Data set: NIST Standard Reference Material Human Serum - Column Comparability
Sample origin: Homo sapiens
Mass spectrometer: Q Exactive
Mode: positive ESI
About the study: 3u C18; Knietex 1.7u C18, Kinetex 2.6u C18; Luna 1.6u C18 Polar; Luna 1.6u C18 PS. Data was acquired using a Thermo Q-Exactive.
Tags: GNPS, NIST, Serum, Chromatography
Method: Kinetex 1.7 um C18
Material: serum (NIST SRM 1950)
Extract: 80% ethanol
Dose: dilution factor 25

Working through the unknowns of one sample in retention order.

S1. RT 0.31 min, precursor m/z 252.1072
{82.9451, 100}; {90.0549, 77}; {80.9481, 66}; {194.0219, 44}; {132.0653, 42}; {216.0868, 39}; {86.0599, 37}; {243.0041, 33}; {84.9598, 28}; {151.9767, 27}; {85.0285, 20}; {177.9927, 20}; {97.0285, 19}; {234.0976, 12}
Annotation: Ion C9H18NO7+, likely [M+H]+ of C9H17NO7; structure open. Much of the strong signal is not assigned to this ion.

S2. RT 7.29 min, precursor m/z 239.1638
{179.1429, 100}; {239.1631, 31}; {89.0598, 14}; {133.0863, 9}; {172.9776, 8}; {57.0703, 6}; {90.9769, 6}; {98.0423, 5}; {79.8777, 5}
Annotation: Tentative composition C14H23O3+.
Peak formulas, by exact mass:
- 239.1631: precursor
- 179.1429: C12H19O+ (loss of C2H4O2)
- 57.0703: C4H9+
Possible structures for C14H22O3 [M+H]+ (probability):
- COC1=C2CCCCC2(C)CCC1OC(C)=O (16%)
- CCCCCC=CC1OC2CC(CO)=CC1O2 (5%)
- methyl 2-methyl-4-oxo-6-pentylcyclohex-2-ene-1-carboxylate, CCCCCC1CC(=O)C=C(C)C1C(=O)OC (3%)
- something else (76%)

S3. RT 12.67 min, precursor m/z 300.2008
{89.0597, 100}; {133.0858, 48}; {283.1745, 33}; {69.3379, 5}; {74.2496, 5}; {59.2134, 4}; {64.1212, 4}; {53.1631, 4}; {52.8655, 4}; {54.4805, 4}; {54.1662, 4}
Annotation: Hexaethylene glycol, OCCOCCOCCOCCOCCOCCO or a close isomer (C12H26O7, [M+NH4]+). Class: Organooxygen compounds.
Peak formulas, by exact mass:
- 283.1745: C12H27O7+ (loss of NH3)
- 133.0858: C6H13O3+
- 89.0597: C4H9O2+
Possible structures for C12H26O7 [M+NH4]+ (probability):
- Hexaethylene glycol, OCCOCCOCCOCCOCCOCCO (47%)
- something else (53%)

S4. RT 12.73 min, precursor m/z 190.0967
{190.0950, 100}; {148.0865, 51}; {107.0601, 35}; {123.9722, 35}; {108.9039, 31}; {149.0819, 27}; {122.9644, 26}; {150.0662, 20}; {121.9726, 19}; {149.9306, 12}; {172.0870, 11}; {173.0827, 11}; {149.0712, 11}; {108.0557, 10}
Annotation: Precursor loses H2O to 172.0870, C2H2O to 148.0865. No formula scored well. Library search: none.
